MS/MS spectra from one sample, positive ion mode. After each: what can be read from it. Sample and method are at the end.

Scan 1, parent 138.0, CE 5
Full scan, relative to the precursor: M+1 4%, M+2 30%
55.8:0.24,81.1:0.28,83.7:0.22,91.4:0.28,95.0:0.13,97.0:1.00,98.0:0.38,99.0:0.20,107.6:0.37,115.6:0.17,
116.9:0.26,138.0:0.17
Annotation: Reads as inorganic or metal-containing ion. A better scan would help confirm this. RT 0.2 min.

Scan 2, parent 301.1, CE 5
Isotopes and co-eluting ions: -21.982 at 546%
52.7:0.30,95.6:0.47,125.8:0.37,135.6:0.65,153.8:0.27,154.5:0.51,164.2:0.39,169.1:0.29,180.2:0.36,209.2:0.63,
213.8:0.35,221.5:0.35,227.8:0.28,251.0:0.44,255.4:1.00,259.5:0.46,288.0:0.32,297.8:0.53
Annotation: Composition C18H15NaOP+; not identified further. Another ion of the same compound would help confirm this. RT 7.4 min.

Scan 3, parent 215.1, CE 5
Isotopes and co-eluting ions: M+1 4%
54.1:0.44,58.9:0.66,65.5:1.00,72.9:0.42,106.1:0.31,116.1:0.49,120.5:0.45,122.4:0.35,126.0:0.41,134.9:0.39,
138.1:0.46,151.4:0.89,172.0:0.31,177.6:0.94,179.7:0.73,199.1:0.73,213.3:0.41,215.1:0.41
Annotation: Best ion formula, uncertain: C10H19N2OS+. This spectrum alone may not be enough to confirm it. RT 7.4 min.

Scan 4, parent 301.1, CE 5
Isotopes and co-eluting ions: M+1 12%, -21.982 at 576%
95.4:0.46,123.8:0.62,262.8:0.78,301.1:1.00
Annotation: Best ion formula, uncertain: C18H15NaOP+. Another ion of the same compound would help confirm this. RT 7.5 min.

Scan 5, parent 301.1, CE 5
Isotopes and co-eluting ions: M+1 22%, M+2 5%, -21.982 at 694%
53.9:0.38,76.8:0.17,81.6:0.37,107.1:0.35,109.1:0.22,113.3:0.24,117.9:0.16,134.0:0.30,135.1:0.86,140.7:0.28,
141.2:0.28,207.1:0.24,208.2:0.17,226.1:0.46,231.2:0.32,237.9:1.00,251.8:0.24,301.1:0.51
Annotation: Composition C18H15NaOP+; not identified further. Another ion of the same compound would help confirm this. RT 8.8 min.

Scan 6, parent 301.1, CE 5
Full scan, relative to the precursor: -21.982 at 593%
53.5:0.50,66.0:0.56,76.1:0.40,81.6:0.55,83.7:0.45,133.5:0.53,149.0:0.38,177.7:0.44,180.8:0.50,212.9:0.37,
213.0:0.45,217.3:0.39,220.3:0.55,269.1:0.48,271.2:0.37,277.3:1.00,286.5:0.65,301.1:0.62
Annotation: Best ion formula, uncertain: C18H15NaOP+. Another ion of the same compound would help confirm this. RT 9.4 min.

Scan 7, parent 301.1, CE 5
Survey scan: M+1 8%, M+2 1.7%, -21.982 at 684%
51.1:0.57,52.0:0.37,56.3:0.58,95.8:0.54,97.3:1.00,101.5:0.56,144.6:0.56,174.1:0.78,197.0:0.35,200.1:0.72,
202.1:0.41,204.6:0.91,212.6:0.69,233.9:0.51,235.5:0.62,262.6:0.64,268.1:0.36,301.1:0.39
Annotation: Best ion formula, uncertain: C18H15NaOP+. Another ion of the same compound would help confirm this. RT 9.8 min.

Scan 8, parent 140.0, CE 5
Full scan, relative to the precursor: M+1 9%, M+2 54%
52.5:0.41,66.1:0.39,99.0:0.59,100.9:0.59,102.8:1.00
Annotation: Reads as inorganic or metal-containing ion. A better scan would help confirm this. RT 10.0 min.

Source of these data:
MS platform: Waters SYNAPT G2-S
